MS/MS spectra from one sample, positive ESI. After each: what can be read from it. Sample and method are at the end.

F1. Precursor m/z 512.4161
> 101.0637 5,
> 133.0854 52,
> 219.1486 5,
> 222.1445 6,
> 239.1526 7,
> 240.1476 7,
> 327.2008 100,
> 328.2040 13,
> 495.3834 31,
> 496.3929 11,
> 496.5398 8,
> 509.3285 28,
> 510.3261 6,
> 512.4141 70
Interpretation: Ion C26H58NO8+, likely [M+NH4]+ of C26H54O8; structure open. Observed at 395 s.
Candidates for C26H54O8 [M+NH4]+, with the chance of each: 38% Dodecylheptaglycol, CCCCCCCCCCCCOCCOCCOCCOCCOCCOCCOCCO; 62% something else
Peak formulas, by exact mass: 512.4141: precursor; 495.3834: C26H55O8+ (NH3 lost); 327.2008: C14H31O8+ (C12H27N lost); 133.0854: C6H13O3+

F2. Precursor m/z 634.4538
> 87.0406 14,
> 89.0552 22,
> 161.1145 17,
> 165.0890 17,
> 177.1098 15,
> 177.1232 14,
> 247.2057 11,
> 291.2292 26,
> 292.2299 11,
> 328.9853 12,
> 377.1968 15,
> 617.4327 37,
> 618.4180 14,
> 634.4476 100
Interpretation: Composition C33H64NO10+; not identified further. This scan alone may not settle the call. Observed at 395 s.

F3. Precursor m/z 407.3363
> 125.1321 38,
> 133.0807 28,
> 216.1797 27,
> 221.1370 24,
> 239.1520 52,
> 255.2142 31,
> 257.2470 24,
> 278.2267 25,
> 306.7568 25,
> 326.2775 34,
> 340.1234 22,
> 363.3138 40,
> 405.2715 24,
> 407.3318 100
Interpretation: Composition C22H47O6+; not identified further. This scan alone may not settle the call. Some main peaks are unassigned, so the spectrum may be mixed. Observed at 404 s.

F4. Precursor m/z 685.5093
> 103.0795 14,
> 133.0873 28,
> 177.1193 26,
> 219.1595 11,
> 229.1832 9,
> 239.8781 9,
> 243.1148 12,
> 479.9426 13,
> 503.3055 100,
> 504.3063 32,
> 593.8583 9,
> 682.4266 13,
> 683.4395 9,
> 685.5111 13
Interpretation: Ion C35H73O12+, likely [M+H]+ of C35H72O12; structure open. This scan alone may not settle the call. Observed at 413 s.
Candidates for C35H72O12 [M+H]+, with the chance of each: 10% CCCCCCCCCCCCCOCCOCCOCCOCCOCCOCCOCCOCCOCCOCCOCCO; 6% CCCCCCCCCCCC(C)OCCOCCOCCOCCOCCOCCOCCOCCOCCOCCOCCO (in silico); 84% something else
Peak formulas, by exact mass: 685.5111: precursor; 503.3055: C22H47O12+ (C13H26 lost); 243.1148: C19H15+; 219.1595: C11H23O4+; 133.0873: C6H13O3+

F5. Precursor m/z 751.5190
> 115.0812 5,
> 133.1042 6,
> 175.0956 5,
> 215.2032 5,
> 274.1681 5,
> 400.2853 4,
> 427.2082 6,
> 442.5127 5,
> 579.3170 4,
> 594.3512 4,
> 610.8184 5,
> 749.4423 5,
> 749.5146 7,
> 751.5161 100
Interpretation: Tentative composition C37H76NaO13+. Another ion of the same compound would help confirm this. Observed at 413 s.

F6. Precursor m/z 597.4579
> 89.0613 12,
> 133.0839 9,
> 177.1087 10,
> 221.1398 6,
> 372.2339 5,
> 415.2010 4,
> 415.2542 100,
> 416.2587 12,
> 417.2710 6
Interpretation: Ion C31H65O10+, likely [M+H]+ of C31H64O10; structure open. Observed at 414 s.
Candidates for C31H64O10 [M+H]+, with the chance of each: 7% CCCCCCCCCCCC(C)OCCOCCOCCOCCOCCOCCOCCOCCOCCO (in silico); 6% CCCCCCCCCCCCCOCCOCCOCCOCCOCCOCCOCCOCCOCCO; 4% CCCCCCCC(CCCCC)OCCOCCOCCOCCOCCOCCOCCOCCOCCO; 83% something else
Peak formulas, by exact mass: 415.2542: C18H39O10+ (C13H26 lost); 221.1398: C10H21O5+; 133.0839: C6H13O3+; 89.0613: C4H9O2+

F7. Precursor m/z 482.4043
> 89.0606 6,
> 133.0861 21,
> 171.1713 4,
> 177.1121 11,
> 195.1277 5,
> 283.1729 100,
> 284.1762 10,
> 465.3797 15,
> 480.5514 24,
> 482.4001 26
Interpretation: Ion C25H56NO7+, likely [M+NH4]+ of C25H52O7; structure open. Observed at 417 s.
Candidates for C25H52O7 [M+NH4]+, with the chance of each: 22% CCCCCCCCCCCCCOCCOCCOCCOCCOCCOCCO; 10% CCCCCCCCCCCC(C)OCCOCCOCCOCCOCCOCCO (in silico); 68% something else
Peak formulas, by exact mass: 482.4001: precursor; 465.3797: C25H53O7+ (NH3 lost); 283.1729: C12H27O7+ (C13H29N lost)

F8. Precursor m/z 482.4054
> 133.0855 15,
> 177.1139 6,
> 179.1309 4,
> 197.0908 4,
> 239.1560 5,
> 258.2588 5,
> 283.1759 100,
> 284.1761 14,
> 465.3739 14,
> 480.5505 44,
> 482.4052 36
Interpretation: Ion C25H56NO7+, likely [M+NH4]+ of C25H52O7; structure open. This scan alone may not settle the call. Observed at 418 s.
Candidates for C25H52O7 [M+NH4]+, with the chance of each: 20% CCCCCCCCCCCCCOCCOCCOCCOCCOCCOCCO; 9% CCCCCCCCCCCC(C)OCCOCCOCCOCCOCCOCCO (in silico); 71% something else
Peak formulas, by exact mass: 482.4052: precursor; 465.3739: C25H53O7+ (NH3 lost); 283.1759: C12H27O7+ (C13H29N lost)

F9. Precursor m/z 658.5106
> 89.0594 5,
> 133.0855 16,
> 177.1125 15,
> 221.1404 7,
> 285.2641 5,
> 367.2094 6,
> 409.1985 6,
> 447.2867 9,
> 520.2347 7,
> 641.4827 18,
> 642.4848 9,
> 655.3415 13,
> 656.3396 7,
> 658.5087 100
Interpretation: Tentative composition C33H72NO11+. Observed at 418 s.

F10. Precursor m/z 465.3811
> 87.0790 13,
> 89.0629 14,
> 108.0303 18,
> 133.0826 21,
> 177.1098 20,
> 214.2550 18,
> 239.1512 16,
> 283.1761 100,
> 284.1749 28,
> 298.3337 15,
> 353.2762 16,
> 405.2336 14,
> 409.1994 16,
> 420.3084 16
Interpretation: Tentative composition C25H53O7+. This scan alone may not settle the call. Some main peaks are unassigned, so the spectrum may be mixed. Observed at 419 s.

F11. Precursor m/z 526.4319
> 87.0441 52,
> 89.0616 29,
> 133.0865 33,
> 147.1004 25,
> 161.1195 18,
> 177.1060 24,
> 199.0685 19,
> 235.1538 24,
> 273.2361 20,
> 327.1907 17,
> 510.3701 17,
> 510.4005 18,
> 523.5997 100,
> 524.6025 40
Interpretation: Tentative composition C27H60NO8+. This scan alone may not settle the call. Observed at 424 s.

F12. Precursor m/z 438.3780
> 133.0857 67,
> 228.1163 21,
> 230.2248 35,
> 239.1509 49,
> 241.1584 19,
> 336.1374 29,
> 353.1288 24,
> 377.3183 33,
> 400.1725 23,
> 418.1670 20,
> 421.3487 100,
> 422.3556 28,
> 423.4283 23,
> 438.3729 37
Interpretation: Composition C23H52NO6+; not identified further. This scan alone may not settle the call. Observed at 425 s.

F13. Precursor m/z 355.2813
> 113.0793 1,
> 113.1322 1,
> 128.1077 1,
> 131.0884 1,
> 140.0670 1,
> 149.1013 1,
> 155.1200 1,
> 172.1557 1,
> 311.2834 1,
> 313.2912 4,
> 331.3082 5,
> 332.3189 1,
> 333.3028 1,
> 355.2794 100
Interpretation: Tentative composition C21H39O4+. This scan alone may not settle the call. Observed at 426 s.

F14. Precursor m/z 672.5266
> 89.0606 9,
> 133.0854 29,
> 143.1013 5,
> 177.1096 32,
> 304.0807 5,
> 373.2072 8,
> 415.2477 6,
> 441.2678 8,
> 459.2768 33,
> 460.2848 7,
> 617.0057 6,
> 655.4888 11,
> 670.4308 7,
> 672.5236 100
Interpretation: Tentative composition C34H74NO11+. Observed at 433 s.

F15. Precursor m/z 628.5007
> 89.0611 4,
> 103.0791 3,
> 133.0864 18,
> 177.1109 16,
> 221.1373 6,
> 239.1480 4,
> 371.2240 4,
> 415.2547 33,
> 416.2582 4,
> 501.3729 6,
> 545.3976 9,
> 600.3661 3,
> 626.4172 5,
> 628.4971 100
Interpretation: Tentatively CCCCCCCCCCCCCCOCCOCCOCCOCCOCCOCCOCCOCCOCCO or a related isomer (C32H66O10, [M+NH4]+). Observed at 434 s.
Candidates for C32H66O10 [M+NH4]+, with the chance of each: 68% CCCCCCCCCCCCCCOCCOCCOCCOCCOCCOCCOCCOCCOCCO; 32% something else
Peak formulas, by exact mass: 628.4971: precursor; 415.2547: C18H39O10+; 371.2240: C16H35O9+; 239.1480: C10H23O6+; 221.1373: C10H21O5+; 177.1109: C8H17O4+; 133.0864: C6H13O3+; 89.0611: C4H9O2+

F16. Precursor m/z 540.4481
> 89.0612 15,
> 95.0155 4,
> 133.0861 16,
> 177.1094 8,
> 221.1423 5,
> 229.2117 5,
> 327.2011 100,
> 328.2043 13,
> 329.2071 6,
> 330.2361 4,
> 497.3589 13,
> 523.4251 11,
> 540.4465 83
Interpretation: Ion C28H62NO8+, likely [M+NH4]+ of C28H58O8; structure open. Observed at 436 s.
Candidates for C28H58O8 [M+NH4]+, with the chance of each: 10% CCCCCCCCCCCCCCOCCOCCOCCOCCOCCOCCOCCO; 4% CCCCCCCCCCCCC(C)OCCOCCOCCOCCOCCOCCOCCO (in silico); 86% something else
Peak formulas, by exact mass: 540.4465: precursor; 523.4251: C28H59O8+ (NH3 lost); 327.2011: C14H31O8+

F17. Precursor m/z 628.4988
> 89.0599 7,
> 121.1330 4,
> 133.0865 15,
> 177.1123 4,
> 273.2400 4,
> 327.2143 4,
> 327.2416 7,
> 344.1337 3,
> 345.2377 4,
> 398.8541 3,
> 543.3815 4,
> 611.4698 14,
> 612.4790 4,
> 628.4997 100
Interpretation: Tentative composition C32H70NO10+. Observed at 439 s.

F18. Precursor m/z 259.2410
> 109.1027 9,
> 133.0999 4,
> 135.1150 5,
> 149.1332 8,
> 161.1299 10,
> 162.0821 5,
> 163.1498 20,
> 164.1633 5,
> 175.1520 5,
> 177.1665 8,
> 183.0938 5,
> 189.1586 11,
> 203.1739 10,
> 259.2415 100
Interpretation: Composition C19H31+; not identified further. This scan alone may not settle the call. Observed at 440 s.

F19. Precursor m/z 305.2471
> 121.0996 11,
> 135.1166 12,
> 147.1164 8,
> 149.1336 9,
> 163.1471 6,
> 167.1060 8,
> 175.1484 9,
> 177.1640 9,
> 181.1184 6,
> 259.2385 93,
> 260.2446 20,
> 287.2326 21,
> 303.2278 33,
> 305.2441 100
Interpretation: Composition C20H33O2+; not identified further. Observed at 441 s.

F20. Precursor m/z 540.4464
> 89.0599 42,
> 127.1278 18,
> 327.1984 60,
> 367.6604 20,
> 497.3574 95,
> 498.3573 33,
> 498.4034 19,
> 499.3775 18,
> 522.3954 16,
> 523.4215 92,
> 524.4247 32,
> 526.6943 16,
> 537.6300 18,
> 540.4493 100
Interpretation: Tentative composition C28H62NO8+. This scan alone may not settle the call. Some main peaks are unassigned, so the spectrum may be mixed. Observed at 443 s.

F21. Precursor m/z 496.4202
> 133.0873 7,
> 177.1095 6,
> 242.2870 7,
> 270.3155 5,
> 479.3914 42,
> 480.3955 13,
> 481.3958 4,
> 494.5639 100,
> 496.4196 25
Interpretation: Ion C26H58NO7+, likely [M+NH4]+ of C26H54O7; structure open. Some main peaks are unassigned, so the spectrum may be mixed. Observed at 443 s.

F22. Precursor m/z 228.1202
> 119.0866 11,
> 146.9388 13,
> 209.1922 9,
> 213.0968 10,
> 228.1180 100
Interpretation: Composition C9H19NNaO4+; not identified further. Another ion of the same compound would help confirm this. Observed at 444 s.

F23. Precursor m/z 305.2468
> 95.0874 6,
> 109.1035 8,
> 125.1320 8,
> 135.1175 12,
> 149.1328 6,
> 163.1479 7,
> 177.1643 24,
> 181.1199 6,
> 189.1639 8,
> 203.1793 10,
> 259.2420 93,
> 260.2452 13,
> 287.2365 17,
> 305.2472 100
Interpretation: Tentative composition C20H33O2+. This scan alone may not settle the call. Observed at 446 s.
Peak formulas, by exact mass: 305.2472: precursor; 287.2365: C20H31O+ (H2O lost); 259.2420: C19H31+ (CH2O2 lost); 203.1793: C15H23+ (C5H10O2 lost); 189.1639: C14H21+ (C6H12O2 lost); 181.1199: C11H17O2+ (C9H16 lost); 177.1643: C13H21+ (C7H12O2 lost); 163.1479: C12H19+ (C8H14O2 lost); 149.1328: C11H17+ (C9H16O2 lost); 135.1175: C10H15+ (C10H18O2 lost); 125.1320: C9H17+ (C11H16O2 lost)

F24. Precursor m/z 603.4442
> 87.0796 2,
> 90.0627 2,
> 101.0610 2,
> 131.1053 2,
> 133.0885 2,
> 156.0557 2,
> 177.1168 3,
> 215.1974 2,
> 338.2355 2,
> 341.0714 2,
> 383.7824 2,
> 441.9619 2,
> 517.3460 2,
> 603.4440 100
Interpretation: Tentative composition C31H64NaO9+. Another ion of the same compound would help confirm this. Observed at 447 s.

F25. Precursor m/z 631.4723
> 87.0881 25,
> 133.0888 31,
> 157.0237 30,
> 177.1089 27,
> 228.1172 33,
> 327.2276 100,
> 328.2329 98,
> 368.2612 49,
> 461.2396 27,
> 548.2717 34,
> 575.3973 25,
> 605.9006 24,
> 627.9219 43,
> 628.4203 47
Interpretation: Tentative composition C40H64NaO4+. This scan alone may not settle the call. Some main peaks are unassigned, so the spectrum may be mixed. Observed at 448 s.

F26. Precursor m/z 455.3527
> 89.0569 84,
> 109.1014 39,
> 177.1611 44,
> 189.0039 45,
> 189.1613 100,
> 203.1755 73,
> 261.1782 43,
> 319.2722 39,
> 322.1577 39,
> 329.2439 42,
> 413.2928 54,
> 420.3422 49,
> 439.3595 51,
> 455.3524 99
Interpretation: Tentative composition C30H47O3+. Observed at 449 s.

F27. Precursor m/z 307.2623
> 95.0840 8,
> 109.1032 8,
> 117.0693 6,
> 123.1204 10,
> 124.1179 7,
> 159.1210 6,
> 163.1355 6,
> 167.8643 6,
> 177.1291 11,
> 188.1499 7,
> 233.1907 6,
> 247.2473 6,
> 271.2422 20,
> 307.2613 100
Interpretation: Composition C20H35O2+; not identified further. Observed at 453 s.

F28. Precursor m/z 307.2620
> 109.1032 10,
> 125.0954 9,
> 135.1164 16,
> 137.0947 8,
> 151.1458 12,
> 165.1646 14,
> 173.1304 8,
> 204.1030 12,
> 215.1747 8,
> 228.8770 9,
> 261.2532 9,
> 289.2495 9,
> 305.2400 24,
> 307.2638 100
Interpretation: Tentative composition C20H35O2+. Observed at 455 s.

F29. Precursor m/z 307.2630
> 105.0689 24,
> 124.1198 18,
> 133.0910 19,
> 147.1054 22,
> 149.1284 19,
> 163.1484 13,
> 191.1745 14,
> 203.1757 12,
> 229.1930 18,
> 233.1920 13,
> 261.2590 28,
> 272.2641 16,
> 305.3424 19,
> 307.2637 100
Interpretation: Tentative composition C20H35O2+. Observed at 457 s.

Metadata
Species: Homo sapiens
Instrument: maXis
Preparation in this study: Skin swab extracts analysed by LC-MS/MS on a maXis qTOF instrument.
Material: skin swab extract
Dataset: skin swabs
